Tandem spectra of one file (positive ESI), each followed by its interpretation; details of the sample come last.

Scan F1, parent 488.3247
57.070	22 "C4H9+"
69.070	3
71.086	24 "C5H11+"
73.065	3
83.086	4
85.101	16 "C6H13+"
89.060	100 "C4H9O2+"
97.101	4
99.117	2
107.070	7 "C4H11O3+"
111.117	2
133.086	38 "C6H13O3+"
151.097	6 "C6H15O4+"
177.112	11 "C8H17O4+"
195.123	36 "C8H19O5+"
285.279	3
391.342	76 "C22H47O5+ (H3NO3S lost)"
392.346	6
447.347	2
What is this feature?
Likely CCCCCCCCCCCCCCOCCOCCOCCOCCOS(=O)(=O)O or a close isomer (C22H46O8S, [M+NH4]+). Likely class: Organic sulfuric acids and derivatives. RT 330 s.
Ranked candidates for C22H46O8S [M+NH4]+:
- CCCCCCCCCCCCCCOCCOCCOCCOCCOS(=O)(=O)O, p=0.73
- other, p=0.27

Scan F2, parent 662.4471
57.070	10 "C4H9+"
67.055	8 "C5H7+"
69.070	11 "C5H9+"
81.070	19 "C6H9+"
83.086	14 "C6H11+"
89.060	8 "C4H9O2+"
93.070	9 "C7H9+"
95.086	18 "C7H11+"
97.101	11 "C7H13+"
107.086	12 "C8H11+"
109.101	13 "C8H13+"
121.101	10
124.076	11
136.076	9
142.086	47
154.086	100 "C8H12NO2+"
172.097	11 "C8H14NO3+"
184.073	23 "C9H12O4+•"
242.284	10 "C16H36N+"
464.376	11 "C28H50NO4+"
482.385	30 "C28H52NO5+"
521.454	18 "C33H61O4+"
Annotation?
Ion formula probably C34H64NO11+. The call may need more than this one scan. RT 327 s.

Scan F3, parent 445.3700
57.070	21 "C4H9+"
69.070	6 "C5H9+"
71.086	24 "C5H11+"
81.070	6 "C6H9+"
83.086	6 "C6H11+"
85.101	17 "C6H13+"
89.060	100
90.063	8
95.086	7 "C7H11+"
97.101	5 "C7H13+"
107.070	6 "C4H11O3+"
107.086	4 "C8H11+"
109.101	6 "C8H13+"
133.086	28
135.117	4
151.097	74
152.100	9
293.210	4 "C18H29O3+"
347.316	40
348.319	21
427.361	5
445.367	9 "C29H49O3+ precursor"
Best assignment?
Ion formula C29H49O3+; adduct and structure open. Likely class: Prenol lipids. This scan alone may not settle the call. RT 327 s.

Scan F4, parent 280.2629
55.055	10 "C4H7+"
57.070	27 "C4H9+"
67.055	21 "C5H7+"
69.070	27 "C5H9+"
81.070	43 "C6H9+"
83.086	25 "C6H11+"
95.086	49 "C7H11+"
97.101	20 "C7H13+"
107.086	11 "C8H11+"
109.101	32 "C8H13+"
121.101	16
123.117	19 "C9H15+"
133.101	13 "C10H13+"
135.117	10 "C10H15+"
147.117	11 "C11H15+"
149.023	100
149.133	10 "C11H17+"
150.027	25
161.133	12
245.226	24 "C18H29+ (H2O + NH3 lost)"
263.237	30 "C18H31O+ (NH3 lost)"
280.263	21 "C18H34NO+ precursor"
Which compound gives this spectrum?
Ion formula C18H34NO+; adduct and structure open. RT 332 s.

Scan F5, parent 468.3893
57.070	24 "C4H9+"
71.086	24 "C5H11+"
73.065	5 "C4H9O+"
85.101	18 "C6H13+"
87.044	2
89.060	100
97.101	4
99.117	3
111.117	3
117.091	3
133.086	46
177.112	13
257.248	7 "C16H33O2+"
283.175	9 "C12H27O7+"
301.273	2
447.347	2
451.364	12 "C24H51O7+ (NH3 lost)"
Best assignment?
Tentatively Hexaethylene glycol monododecyl ether, CCCCCCCCCCCCOCCOCCOCCOCCOCCOCCO or a related isomer (C24H50O7, [M+NH4]+). Likely class: Organooxygen compounds. RT 329 s.
Ranked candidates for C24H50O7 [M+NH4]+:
- Hexaethylene glycol monododecyl ether, CCCCCCCCCCCCOCCOCCOCCOCCOCCOCCO, p=0.57
- other, p=0.43

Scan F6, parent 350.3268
57.070	43 "C4H9+"
69.070	2
71.086	46 "C5H11+"
85.101	30 "C6H13+"
87.044	3
89.060	93
95.086	2
99.117	4
107.070	7 "C4H11O3+"
113.132	2
133.086	20
151.097	100 "C6H15O4+"
152.100	3
184.074	4
333.301	10 "C19H41O4+ (NH3 lost)"
What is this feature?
Tentatively 2-[2-(2-tridecoxyethoxy)ethoxy]ethanol, CCCCCCCCCCCCCOCCOCCOCCO or a related isomer (C19H40O4, [M+NH4]+). Likely class: Organooxygen compounds. RT 332 s.
Ranked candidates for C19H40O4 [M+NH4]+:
- 2-[2-(2-tridecoxyethoxy)ethoxy]ethanol, CCCCCCCCCCCCCOCCOCCOCCO, p=0.59
- 2-[2-[2-(11-methyldodecoxy)ethoxy]ethoxy]ethanol, CC(C)CCCCCCCCCCOCCOCCOCCO, p=0.07
- other, p=0.34

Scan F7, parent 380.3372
57.070	26 "C4H9+"
71.086	24 "C5H11+"
73.065	4
85.101	18 "C6H13+"
89.060	100
97.101	3
99.117	3
107.070	6 "C4H11O3+"
133.086	38
151.097	5 "C6H15O4+"
177.112	9
195.123	27 "C8H19O5+"
257.247	3
363.311	28 "C20H43O5+ (NH3 lost)"
364.314	2
Best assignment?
Likely 3,6,9,12-Tetraoxatetracosan-1-ol, CCCCCCCCCCCCOCCOCCOCCOCCO or a close isomer (C20H42O5, [M+NH4]+). Likely class: Organooxygen compounds. RT 330 s.
Ranked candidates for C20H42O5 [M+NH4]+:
- 3,6,9,12-Tetraoxatetracosan-1-ol, CCCCCCCCCCCCOCCOCCOCCOCCO, p=0.80
- 2-[2-[2-[2-(5-methylundecoxy)ethoxy]ethoxy]ethoxy]ethanol, CCCCCCC(C)CCCCOCCOCCOCCOCCO, p=0.05
- other, p=0.15

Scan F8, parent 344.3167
70.065	9 "C4H8N+"
88.076	52 "C4H10NO+"
106.086	100 "C4H12NO2+"
283.263	11 "C18H35O2+ (C2H7NO lost)"
326.305	2
344.316	8 "C20H42NO3+ precursor"
What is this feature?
Likely N,N-bis(2-hydroxyethyl)hexadecanamide, CCCCCCCCCCCCCCCC(=O)N(CCO)CCO or a close isomer (C20H41NO3, [M+H]+). Likely class: Fatty Acyls. RT 328 s.
Ranked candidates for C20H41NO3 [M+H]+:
- N,N-bis(2-hydroxyethyl)hexadecanamide, CCCCCCCCCCCCCCCC(=O)N(CCO)CCO, p=0.78
- other, p=0.22

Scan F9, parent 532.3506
57.070	21 "C4H9+"
69.070	4
71.086	25 "C5H11+"
73.065	5 "C4H9O+"
83.086	4 "C6H11+"
85.101	18 "C6H13+"
89.060	100 "C4H9O2+"
97.101	5 "C7H13+"
99.117	2
107.070	2
111.117	3
117.091	2
133.086	53 "C6H13O3+"
151.097	4 "C6H15O4+"
177.112	11 "C8H17O4+"
195.123	2
239.149	18 "C10H23O6+"
285.279	5 "C18H37O2+"
329.304	3
435.368	55 "C24H51O6+ (H3NO3S lost)"
436.372	5
447.347	2
Which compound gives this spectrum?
Tentatively CCCCCCCCCCCCCCOCCOCCOCCOCCOCCOS(=O)(=O)O or a related isomer (C24H50O9S, [M+NH4]+). Likely class: Organic sulfuric acids and derivatives. RT 331 s.
Ranked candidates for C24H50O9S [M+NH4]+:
- CCCCCCCCCCCCCCOCCOCCOCCOCCOCCOS(=O)(=O)O, p=0.69
- other, p=0.31

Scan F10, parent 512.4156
57.070	26 "C4H9+"
69.070	2
71.086	25 "C5H11+"
73.065	7 "C4H9O+"
83.086	3
85.101	19 "C6H13+"
87.044	4
89.060	100 "C4H9O2+"
97.101	4 "C7H13+"
99.117	4
111.117	3
117.091	5 "C6H13O2+"
133.086	51 "C6H13O3+"
169.196	2
177.112	14 "C8H17O4+"
221.139	2
257.248	6 "C16H33O2+"
301.273	3
327.202	6 "C14H31O8+"
447.348	2
495.389	8 "C26H55O8+ (NH3 lost)"
Identity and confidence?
Tentatively Dodecylheptaglycol, CCCCCCCCCCCCOCCOCCOCCOCCOCCOCCOCCO or a related isomer (C26H54O8, [M+NH4]+). Likely class: Organooxygen compounds. RT 329 s.
Ranked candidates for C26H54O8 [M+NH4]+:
- Dodecylheptaglycol, CCCCCCCCCCCCOCCOCCOCCOCCOCCOCCOCCO, p=0.54
- other, p=0.46

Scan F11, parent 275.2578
57.070	68 "C4H9+"
59.050	6 "C3H7O+"
69.070	2
71.086	55 "C5H11+"
81.070	4
83.086	2
85.101	33 "C6H13+"
89.060	100
95.086	2
99.117	2
107.070	74 "C4H11O3+"
109.101	2
121.101	2
What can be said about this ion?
Likely 2-(2-dodecoxyethoxy)ethanol, CCCCCCCCCCCCOCCOCCO or a close isomer (C16H34O3, [M+H]+). Likely class: Organooxygen compounds. RT 332 s.
Ranked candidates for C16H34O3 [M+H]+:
- 2-(2-dodecoxyethoxy)ethanol, CCCCCCCCCCCCOCCOCCO, p=0.77
- other, p=0.23

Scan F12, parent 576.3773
57.070	23 "C4H9+"
69.070	4
71.086	25 "C5H11+"
73.065	6 "C4H9O+"
83.086	5 "C6H11+"
85.101	18 "C6H13+"
87.044	3
89.060	100 "C4H9O2+"
97.101	5 "C7H13+"
99.117	2
107.070	2
111.117	3
117.091	3
133.086	49 "C6H13O3+"
177.112	14 "C8H17O4+"
283.175	11 "C12H27O7+"
285.279	7 "C18H37O2+"
329.305	3
447.348	3
479.395	34 "C26H55O7+ (H3NO3S lost)"
480.398	4
496.421	3
Identity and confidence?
Tentatively CCCCCCCCCCCCCCOCCOCCOCCOCCOCCOCCOS(=O)(=O)O or a related isomer (C26H54O10S, [M+NH4]+). Likely class: Organic sulfuric acids and derivatives. RT 332 s.
Ranked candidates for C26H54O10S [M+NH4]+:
- CCCCCCCCCCCCCCOCCOCCOCCOCCOCCOCCOS(=O)(=O)O, p=0.58
- other, p=0.42

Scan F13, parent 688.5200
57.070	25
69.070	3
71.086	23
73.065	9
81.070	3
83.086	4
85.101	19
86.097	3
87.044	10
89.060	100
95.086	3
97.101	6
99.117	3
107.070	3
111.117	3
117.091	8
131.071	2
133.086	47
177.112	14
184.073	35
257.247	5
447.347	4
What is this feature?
Low-mass fragments fit 97.101 C7H13+, 89.060 C4H9O2+, 87.044 C4H7O2+, 85.101 C6H13+, 73.065 C4H9O+, 71.086 C5H11+, 57.070 C4H9+. RT 326 s.

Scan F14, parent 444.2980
57.070	20 "C4H9+"
69.070	4 "C5H9+"
71.086	22 "C5H11+"
81.070	4
83.086	4
85.101	15 "C6H13+"
89.060	100 "C4H9O2+"
95.086	4 "C7H11+"
97.101	4 "C7H13+"
107.070	6 "C4H11O3+"
107.085	2
109.101	4
111.117	2
121.101	3
123.117	2
133.086	33 "C6H13O3+"
135.117	2
151.097	82 "C6H15O4+"
152.100	2
285.278	3
347.316	57 "C20H43O4+ (H3NO3S lost)"
348.319	5
Identity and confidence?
Likely 2-[2-(2-tetradecoxyethoxy)ethoxy]ethyl hydrogen sulfate, CCCCCCCCCCCCCCOCCOCCOCCOS(=O)(=O)O or a close isomer (C20H42O7S, [M+NH4]+). Likely class: Organic sulfuric acids and derivatives. RT 328 s.
Ranked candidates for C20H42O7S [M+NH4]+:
- 2-[2-(2-tetradecoxyethoxy)ethoxy]ethyl hydrogen sulfate, CCCCCCCCCCCCCCOCCOCCOCCOS(=O)(=O)O, p=0.71
- other, p=0.29

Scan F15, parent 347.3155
57.070	27 "C4H9+"
69.070	4
70.065	3
71.086	27 "C5H11+"
83.086	2
85.101	18 "C6H13+"
88.076	16
89.060	100
95.086	2
97.101	3
106.086	30
107.070	6 "C4H11O3+"
107.090	14
108.091	9
111.117	2
133.086	17
151.097	27 "C6H15O4+"
285.269	6
What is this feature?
Tentatively 2-[2-(2-tetradecoxyethoxy)ethoxy]ethanol, CCCCCCCCCCCCCCOCCOCCOCCO or a related isomer (C20H42O4, [M+H]+). Likely class: Organooxygen compounds. RT 329 s.
Ranked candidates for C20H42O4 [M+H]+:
- 2-[2-(2-tetradecoxyethoxy)ethoxy]ethanol, CCCCCCCCCCCCCCOCCOCCOCCO, p=0.69
- other, p=0.31

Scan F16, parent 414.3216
57.070	22 "C4H9+"
71.086	54 "C5H11+"
85.101	32 "C6H13+"
89.060	68
93.070	7 "C7H9+"
119.086	2
121.065	76 "C8H9O+"
122.068	2
133.086	30
147.081	7 "C10H11O+"
165.091	48 "C10H13O2+"
166.094	2
177.112	7
183.102	5 "C10H15O3+"
209.117	13 "C12H17O3+"
227.128	3
247.206	6
271.154	100 "C14H23O5+"
272.157	6
291.232	6
397.295	8 "C23H41O5+ (NH3 lost)"
What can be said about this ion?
Likely formula C23H40O5 ([M+NH4]+, ion C23H44NO5+). RT 324 s.
Ranked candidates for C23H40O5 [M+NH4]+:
- CCCCCCC(C)(C)c1ccc(OCCOCCOCCOCCO)cc1, p=0.30
- other, p=0.70

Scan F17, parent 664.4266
57.070	24 "C4H9+"
69.070	5 "C5H9+"
71.086	27 "C5H11+"
73.065	7 "C4H9O+"
81.070	4
83.086	6 "C6H11+"
85.101	20 "C6H13+"
87.044	6 "C4H7O2+"
89.060	100 "C4H9O2+"
95.086	5 "C7H11+"
97.101	7 "C7H13+"
111.117	4
117.091	6 "C6H13O2+"
133.086	52 "C6H13O3+"
177.112	16 "C8H17O4+"
184.073	7
285.279	6 "C18H37O2+"
371.228	4 "C16H35O9+"
447.347	4
523.474	9
567.448	13 "C30H63O9+ (H3NO3S lost)"
584.473	5
Which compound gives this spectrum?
Likely formula C30H62O12S ([M+NH4]+, ion C30H66NO12S+). RT 333 s.
Ranked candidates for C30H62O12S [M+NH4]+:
- CCCCCCCCCCCCCCOCCOCCOCCOCCOCCOCCOCCOCCOS(=O)(=O)O, p=0.44
- other, p=0.56

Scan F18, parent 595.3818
57.070	2 "C4H9+"
71.086	2 "C5H11+"
81.070	3 "C6H9+"
89.060	3
93.070	2 "C7H9+"
95.085	4 "C7H11+"
97.101	2 "C7H13+"
105.070	2 "C8H9+"
107.086	3 "C8H11+"
109.101	3 "C8H13+"
111.042	2 "C4H8NaO2+"
119.086	2 "C9H11+"
121.102	2
125.096	2 "C8H13O+"
133.101	2 "C10H13+"
155.068	2 "C6H12NaO3+"
171.063	3 "C6H12NaO4+"
199.095	2 "C8H16NaO4+"
242.284	11
243.120	2 "C10H20NaO5+"
243.287	2
595.383	100 "C31H56NaO9+ precursor"
Annotation?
Likely formula C31H56O9 ([M+Na]+, ion C31H56NaO9+). This ion alone may not settle the call. RT 323 s.

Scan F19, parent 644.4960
57.070	24 "C4H9+"
69.070	3
71.086	24 "C5H11+"
73.065	7 "C4H9O+"
83.086	3
85.101	18 "C6H13+"
87.044	8 "C4H7O2+"
89.060	100 "C4H9O2+"
97.101	4 "C7H13+"
99.117	3
107.070	2
111.117	3
117.091	7 "C6H13O2+"
131.070	3
133.086	49 "C6H13O3+"
177.112	15 "C8H17O4+"
221.139	3
257.247	5 "C16H33O2+"
301.273	3
447.346	3
Best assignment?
Tentatively CCCCCCCCCCCCOCCOCCOCCOCCOCCOCCOCCOCCOCCOCCO or a related isomer (C32H66O11, [M+NH4]+). Likely class: Organooxygen compounds. RT 327 s.
Ranked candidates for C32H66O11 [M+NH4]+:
- CCCCCCCCCCCCOCCOCCOCCOCCOCCOCCOCCOCCOCCOCCO, p=0.54
- other, p=0.46

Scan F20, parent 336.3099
57.070	25 "C4H9+"
71.086	25 "C5H11+"
85.101	18 "C6H13+"
89.060	100
97.101	2
99.117	2
107.070	6 "C4H11O3+"
133.086	25
151.097	57 "C6H15O4+"
319.284	14 "C18H39O4+ (NH3 lost)"
Annotation?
Likely Triethylene Glycol Monododecyl Ether, CCCCCCCCCCCCOCCOCCOCCO or a close isomer (C18H38O4, [M+NH4]+). Likely class: Organooxygen compounds. RT 330 s.
Ranked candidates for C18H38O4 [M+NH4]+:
- Triethylene Glycol Monododecyl Ether, CCCCCCCCCCCCOCCOCCOCCO, p=0.71
- 2-[2-[2-(10-methylundecoxy)ethoxy]ethoxy]ethanol, CC(C)CCCCCCCCCOCCOCCOCCO, p=0.06
- 2-[2-[2-(3-methylundecoxy)ethoxy]ethoxy]ethanol, CCCCCCCCC(C)CCOCCOCCOCCO, p=0.05
- 2-[2-[2-(9-methylundecoxy)ethoxy]ethoxy]ethanol, CCC(C)CCCCCCCCOCCOCCOCCO, p=0.04
- 2-[2-[2-(5-methylundecoxy)ethoxy]ethoxy]ethanol, CCCCCCC(C)CCCCOCCOCCOCCO, p=0.03
- other, p=0.11

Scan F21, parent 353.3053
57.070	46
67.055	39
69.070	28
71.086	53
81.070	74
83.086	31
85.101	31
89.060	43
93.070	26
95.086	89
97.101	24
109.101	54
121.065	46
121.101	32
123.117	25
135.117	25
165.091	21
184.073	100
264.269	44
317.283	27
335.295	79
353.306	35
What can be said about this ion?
Neutral losses: H2O to 335.295, 2 H2O to 317.283. Low-mass fragments fit 135.117 C10H15+, 123.117 C9H15+, 109.101 C8H13+, 97.101 C7H13+, 95.086 C7H11+, 93.070 C7H9+, 89.060 C4H9O2+, 85.101 C6H13+, 83.086 C6H11+, 81.070 C6H9+, 71.086 C5H11+, 69.070 C5H9+, 67.055 C5H7+, 57.070 C4H9+. RT 324 s.

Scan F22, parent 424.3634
57.070	24 "C4H9+"
69.070	2
71.086	24 "C5H11+"
73.065	4 "C4H9O+"
85.101	19 "C6H13+"
89.060	100
97.101	4
99.117	3
111.117	2
117.091	2
133.086	49
151.097	4
177.112	9
195.123	2
239.149	15 "C10H23O6+"
257.248	4
407.337	19 "C22H47O6+ (NH3 lost)"
Identity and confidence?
Tentatively Laureth-5, CCCCCCCCCCCCOCCOCCOCCOCCOCCO or a related isomer (C22H46O6, [M+NH4]+). Likely class: Organooxygen compounds. RT 330 s.
Ranked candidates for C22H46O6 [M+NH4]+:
- Laureth-5, CCCCCCCCCCCCOCCOCCOCCOCCOCCO, p=0.69
- CCCCCC(C)CCCCCOCCOCCOCCOCCOCCO, p=0.07
- CCCCCCCCC(C)CCOCCOCCOCCOCCOCCO, p=0.06
- CCCCCCC(C)CCCCOCCOCCOCCOCCOCCO, p=0.03
- other, p=0.15

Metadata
Organism or sample type: Homo sapiens
Mass spectrometer: Q Exactive
Method: C18 positive ESI, Q Exactive
Material: arm skin
Clinical group: healthy
Extract: ethanol-water (9:1)
Dataset: Amerindians UrbanizationGradient
